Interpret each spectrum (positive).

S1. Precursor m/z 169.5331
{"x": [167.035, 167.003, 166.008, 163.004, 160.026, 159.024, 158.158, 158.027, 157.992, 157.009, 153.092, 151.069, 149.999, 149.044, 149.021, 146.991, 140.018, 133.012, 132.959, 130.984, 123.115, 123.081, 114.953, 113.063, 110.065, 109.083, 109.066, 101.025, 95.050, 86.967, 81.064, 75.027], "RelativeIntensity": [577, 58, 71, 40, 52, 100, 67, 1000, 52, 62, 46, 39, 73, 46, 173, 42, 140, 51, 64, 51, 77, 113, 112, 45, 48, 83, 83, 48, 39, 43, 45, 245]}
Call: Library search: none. Formula: undetermined. tR 3.6 min.

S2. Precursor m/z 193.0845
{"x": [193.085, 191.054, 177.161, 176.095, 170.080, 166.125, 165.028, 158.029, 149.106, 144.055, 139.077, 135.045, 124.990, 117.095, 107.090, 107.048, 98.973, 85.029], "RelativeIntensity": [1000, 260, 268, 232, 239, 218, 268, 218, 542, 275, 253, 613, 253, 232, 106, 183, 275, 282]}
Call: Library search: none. Formula: undetermined. Small ions: 85.029 C4H5O2+. tR 3.7 min.

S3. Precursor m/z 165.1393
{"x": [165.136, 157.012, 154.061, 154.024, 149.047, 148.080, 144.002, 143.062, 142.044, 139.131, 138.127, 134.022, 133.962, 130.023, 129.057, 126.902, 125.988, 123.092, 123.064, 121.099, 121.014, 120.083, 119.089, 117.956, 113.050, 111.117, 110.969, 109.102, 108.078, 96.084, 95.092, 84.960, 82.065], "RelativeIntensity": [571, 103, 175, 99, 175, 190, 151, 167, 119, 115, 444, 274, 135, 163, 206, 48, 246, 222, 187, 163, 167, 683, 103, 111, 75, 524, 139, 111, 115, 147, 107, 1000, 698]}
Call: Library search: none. Formula: undetermined. Precursor loses C3H6 to 123.092. Small ions: 123.092 C7H11N2+, 111.117 C8H15+, 109.102 C8H13+, 82.065 C5H8N+. tR 3.5 min.

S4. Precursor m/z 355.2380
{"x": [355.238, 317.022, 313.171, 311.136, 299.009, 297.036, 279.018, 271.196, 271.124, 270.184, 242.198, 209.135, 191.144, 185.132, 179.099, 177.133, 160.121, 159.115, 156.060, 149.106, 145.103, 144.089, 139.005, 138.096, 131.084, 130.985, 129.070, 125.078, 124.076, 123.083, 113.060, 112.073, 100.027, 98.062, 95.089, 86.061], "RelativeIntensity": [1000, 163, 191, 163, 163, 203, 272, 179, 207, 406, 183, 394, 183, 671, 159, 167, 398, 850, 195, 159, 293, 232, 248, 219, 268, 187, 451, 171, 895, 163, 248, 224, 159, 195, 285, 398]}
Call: Best ion formula, uncertain: C22H31N2O2+. Much of the strong signal is not assigned to this ion. tR 3.7 min.

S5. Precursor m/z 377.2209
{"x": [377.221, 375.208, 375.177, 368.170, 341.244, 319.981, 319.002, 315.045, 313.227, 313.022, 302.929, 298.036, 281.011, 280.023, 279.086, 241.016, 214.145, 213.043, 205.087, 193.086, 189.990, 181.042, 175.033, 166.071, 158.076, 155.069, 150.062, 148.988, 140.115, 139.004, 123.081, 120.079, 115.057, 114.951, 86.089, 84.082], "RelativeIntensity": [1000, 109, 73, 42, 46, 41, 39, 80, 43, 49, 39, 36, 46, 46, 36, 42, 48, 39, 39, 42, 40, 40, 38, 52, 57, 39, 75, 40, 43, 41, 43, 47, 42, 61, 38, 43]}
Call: Best ion formula, uncertain: C22H30N2NaO2+. Another ion of the same compound would help confirm this. tR 3.7 min.

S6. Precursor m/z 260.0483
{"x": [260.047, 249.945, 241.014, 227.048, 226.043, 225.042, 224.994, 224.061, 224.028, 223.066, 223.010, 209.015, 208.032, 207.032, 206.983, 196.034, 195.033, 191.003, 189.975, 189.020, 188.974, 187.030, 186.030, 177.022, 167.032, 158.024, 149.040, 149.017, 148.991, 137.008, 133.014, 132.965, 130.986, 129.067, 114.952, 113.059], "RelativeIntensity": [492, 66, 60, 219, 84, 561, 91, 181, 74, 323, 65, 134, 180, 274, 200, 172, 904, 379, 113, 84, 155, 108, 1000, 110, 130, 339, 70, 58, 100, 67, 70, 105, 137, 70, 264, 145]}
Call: Reads as metal adduct ion. Confidence 0.54. tR 3.6 min.

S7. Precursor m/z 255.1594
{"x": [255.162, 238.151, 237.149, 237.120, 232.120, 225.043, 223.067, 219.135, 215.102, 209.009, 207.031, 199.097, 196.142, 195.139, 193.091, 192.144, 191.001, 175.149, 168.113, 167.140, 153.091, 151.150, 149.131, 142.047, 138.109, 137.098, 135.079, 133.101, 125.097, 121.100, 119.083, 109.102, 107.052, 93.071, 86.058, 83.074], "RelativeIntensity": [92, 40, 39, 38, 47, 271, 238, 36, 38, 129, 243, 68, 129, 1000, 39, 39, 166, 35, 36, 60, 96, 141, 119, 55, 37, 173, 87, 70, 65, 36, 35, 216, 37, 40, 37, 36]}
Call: Best ion formula, uncertain: C14H23O4+. Much of the strong signal is not assigned to this ion. tR 3.6 min.

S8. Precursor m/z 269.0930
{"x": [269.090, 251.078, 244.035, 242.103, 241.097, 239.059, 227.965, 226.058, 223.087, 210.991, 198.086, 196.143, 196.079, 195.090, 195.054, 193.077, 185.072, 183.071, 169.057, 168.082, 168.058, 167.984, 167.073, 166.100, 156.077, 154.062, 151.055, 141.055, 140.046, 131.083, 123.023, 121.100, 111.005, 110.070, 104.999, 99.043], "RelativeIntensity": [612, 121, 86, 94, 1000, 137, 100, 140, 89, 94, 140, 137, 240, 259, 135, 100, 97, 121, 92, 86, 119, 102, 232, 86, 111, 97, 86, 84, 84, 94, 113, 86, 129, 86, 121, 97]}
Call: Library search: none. Formula candidates: C15H13N2O3+ (score 0.93, explains 46%). Top candidate: [M+H]+ of C15H12N2O3. If C15H13N2O3+: fragments: 241.097 C14H13N2O2+, 223.087 C14H11N2O+, 193.077 C13H9N2+, 185.072 C11H9N2O+, 168.082 C12H10N+, 151.055 C12H7+, 141.055 C7H9O3+. Precursor loses CO to 241.097. tR 3.6 min.

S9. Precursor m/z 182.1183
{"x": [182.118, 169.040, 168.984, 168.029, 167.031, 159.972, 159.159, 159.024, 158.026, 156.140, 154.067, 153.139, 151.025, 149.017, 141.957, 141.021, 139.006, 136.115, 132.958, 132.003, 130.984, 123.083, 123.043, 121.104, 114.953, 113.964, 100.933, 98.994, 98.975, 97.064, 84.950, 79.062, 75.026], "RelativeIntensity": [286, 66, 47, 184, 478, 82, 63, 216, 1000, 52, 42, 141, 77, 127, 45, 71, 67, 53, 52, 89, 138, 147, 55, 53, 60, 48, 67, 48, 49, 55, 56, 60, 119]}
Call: Best ion formula, uncertain: C10H16NO2+. A better scan would help confirm this. Much of the strong signal is not assigned to this ion. tR 3.5 min.

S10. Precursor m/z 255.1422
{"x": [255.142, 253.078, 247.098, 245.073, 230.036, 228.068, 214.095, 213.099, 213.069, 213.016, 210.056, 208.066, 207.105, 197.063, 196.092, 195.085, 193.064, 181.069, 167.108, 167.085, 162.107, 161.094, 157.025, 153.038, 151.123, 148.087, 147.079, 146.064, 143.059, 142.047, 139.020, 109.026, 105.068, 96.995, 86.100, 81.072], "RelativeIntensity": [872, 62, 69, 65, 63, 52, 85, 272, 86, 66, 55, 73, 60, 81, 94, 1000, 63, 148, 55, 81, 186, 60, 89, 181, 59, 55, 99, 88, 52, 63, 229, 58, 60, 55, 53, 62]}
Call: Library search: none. Formula candidates: C14H23O2S+ (score 0.12, explains 34%). tR 3.5 min.

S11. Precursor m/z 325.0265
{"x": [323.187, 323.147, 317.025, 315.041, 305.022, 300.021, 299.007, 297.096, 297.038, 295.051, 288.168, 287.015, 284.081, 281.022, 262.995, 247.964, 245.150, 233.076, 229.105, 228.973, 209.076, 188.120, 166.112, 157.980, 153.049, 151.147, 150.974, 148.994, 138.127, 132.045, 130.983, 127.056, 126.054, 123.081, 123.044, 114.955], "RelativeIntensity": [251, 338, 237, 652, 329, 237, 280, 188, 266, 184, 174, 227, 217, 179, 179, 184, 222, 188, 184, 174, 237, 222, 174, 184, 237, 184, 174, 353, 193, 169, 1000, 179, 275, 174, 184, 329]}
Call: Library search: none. Formula: undetermined. Precursor loses C6H8O6 to 148.994. Small ions: 123.081 C8H11O+. tR 3.7 min.

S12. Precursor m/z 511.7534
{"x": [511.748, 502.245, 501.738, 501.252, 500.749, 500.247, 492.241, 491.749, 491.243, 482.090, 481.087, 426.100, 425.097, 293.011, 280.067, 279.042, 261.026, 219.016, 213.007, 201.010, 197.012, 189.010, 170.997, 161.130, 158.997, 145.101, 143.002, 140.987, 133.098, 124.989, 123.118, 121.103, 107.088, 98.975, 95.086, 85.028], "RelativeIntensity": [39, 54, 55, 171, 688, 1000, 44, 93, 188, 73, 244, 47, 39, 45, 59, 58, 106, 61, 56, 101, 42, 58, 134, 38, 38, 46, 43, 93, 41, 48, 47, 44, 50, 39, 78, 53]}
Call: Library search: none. Formula: undetermined. Small ions: 95.086 C7H11+, 85.028 C4H5O2+. tR 3.7 min.

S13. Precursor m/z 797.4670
{"x": [797.461, 635.424, 625.259, 600.402, 599.392, 581.383, 443.382, 442.376, 441.374, 424.365, 423.363, 405.348, 331.067, 321.085, 248.206, 247.212, 221.190, 217.199, 207.175, 203.179, 189.163, 177.164, 175.150, 163.061, 161.136, 159.119, 159.029, 149.132, 142.025, 141.018, 135.114, 121.106, 119.088, 107.085, 95.087, 85.028], "RelativeIntensity": [101, 66, 59, 76, 326, 82, 89, 398, 1000, 252, 823, 169, 60, 76, 59, 74, 114, 143, 80, 164, 68, 76, 86, 289, 97, 63, 252, 116, 58, 180, 167, 77, 105, 96, 184, 90], "label": ["C42H69O14+ (precursor)", "", "", "", "C36H55O7+", "", "", "", "C30H49O2+", "", "C30H47O+", "", "C13H15O10+", "", "", "", "C15H25O+", "", "C14H23O+", "C15H23+", "C14H21+", "C13H21+", "", "C6H11O5+", "", "", "C6H7O5+", "C11H17+", "", "C6H5O4+", "", "", "", "C8H11+", "C7H11+", "C4H5O2+"]}
Call: [M+H]+ of C42H68O14; a weak lead is Soyasaponin III, CC1(C)CC(O)C2(C)CCC3(C)C(=CCC4C5(C)CCC(OC6OC(C(=O)O)C(O)C(O)C6OC6OC(CO)C(O)C(O)C6O)C(C)(CO)C5CCC43C)C2C1 or something close to it. Confidence 0.52. tR 3.8 min.
Possible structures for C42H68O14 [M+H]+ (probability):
Soyasaponin III, CC1(C)CC(O)C2(C)CCC3(C)C(=CCC4C5(C)CCC(OC6OC(C(=O)O)C(O)C(O)C6OC6OC(CO)C(O)C(O)C6O)C(C)(CO)C5CCC43C)C2C1 38%
CC1(C)CC2C3=CCC4C5(C)CCC(OC6OC(C(=O)O)C(O)C(O)C6OC6OC(CO)C(O)C(O)C6O)C(C)(CO)C5CCC4(C)C3(C)CCC2(C)CC1O 13%
none of these 49%

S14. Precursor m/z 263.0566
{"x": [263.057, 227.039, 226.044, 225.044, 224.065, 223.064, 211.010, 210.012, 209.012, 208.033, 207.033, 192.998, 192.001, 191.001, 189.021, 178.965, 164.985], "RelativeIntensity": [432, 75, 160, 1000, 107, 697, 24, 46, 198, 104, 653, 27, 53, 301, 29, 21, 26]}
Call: Reads as siloxane background ion. Confidence 0.95. tR 3.5 min.

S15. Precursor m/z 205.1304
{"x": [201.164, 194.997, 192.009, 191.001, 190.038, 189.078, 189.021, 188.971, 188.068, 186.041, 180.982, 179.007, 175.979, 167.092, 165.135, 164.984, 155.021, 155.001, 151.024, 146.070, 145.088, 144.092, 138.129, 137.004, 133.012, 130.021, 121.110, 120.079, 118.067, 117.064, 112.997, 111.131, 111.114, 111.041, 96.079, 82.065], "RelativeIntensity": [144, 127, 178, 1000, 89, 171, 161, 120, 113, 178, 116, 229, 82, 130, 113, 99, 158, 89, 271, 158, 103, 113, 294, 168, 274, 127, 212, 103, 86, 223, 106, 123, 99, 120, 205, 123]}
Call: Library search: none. Formula: undetermined. Small ions: 138.129 C9H16N+, 82.065 C5H8N+. tR 3.5 min.

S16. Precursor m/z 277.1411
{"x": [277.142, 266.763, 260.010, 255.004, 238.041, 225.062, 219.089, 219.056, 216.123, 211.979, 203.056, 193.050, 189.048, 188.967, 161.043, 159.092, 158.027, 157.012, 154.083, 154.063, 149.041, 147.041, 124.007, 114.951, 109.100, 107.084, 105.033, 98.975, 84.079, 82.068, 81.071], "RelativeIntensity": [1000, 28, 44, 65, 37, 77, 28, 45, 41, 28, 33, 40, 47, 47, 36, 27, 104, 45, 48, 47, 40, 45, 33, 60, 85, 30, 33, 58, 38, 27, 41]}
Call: Best ion formula, uncertain: C14H22NaO4+. Another ion of the same compound would help confirm this. tR 3.6 min.

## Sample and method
Organism or sample type: Gordonibacter pamelaeae
MS platform: maXis
Preparation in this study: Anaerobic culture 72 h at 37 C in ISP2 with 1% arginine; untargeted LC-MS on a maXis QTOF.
Time: 72 h
Strain: 3C
Medium: ISP2 with 1% arginine
Setting: anaerobic, 37 C
Method: maXis
Data set: UCSF E lenta cultures of 30 isolates
Tags: culture
